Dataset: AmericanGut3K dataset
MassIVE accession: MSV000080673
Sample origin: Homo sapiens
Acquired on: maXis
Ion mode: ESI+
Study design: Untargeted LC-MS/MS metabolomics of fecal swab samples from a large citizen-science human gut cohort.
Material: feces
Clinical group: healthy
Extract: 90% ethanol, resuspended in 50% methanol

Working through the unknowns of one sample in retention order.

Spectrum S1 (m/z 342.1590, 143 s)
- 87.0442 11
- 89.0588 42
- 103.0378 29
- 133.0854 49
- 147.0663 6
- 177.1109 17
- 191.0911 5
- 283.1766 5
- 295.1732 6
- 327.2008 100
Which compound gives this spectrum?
Low-mass fragments fit 103.0378 C4H7O3+, 89.0588 C4H9O2+, 87.0442 C4H7O2+.

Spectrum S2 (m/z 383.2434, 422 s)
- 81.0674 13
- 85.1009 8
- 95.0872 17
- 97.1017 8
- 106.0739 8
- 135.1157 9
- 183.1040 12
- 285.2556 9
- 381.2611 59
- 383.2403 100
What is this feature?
Low-mass fragments fit 97.1017 C7H13+, 85.1009 C6H13+.

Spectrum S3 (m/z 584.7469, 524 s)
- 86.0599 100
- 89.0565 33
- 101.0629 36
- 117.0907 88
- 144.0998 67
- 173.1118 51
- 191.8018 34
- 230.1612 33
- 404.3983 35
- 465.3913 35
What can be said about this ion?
Low-mass fragments fit 86.0599 C4H8NO+.

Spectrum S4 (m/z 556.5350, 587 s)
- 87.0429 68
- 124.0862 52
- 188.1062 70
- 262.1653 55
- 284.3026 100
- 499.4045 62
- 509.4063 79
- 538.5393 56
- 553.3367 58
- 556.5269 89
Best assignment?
Low-mass fragments fit 124.0862 C6H10N3+, 87.0429 C4H7O2+.

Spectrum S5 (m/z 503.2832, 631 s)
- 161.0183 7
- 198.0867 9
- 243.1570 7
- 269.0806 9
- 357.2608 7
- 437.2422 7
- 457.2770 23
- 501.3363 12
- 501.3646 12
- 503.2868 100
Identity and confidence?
Mass differences fit CH2O2 to 457.2770.
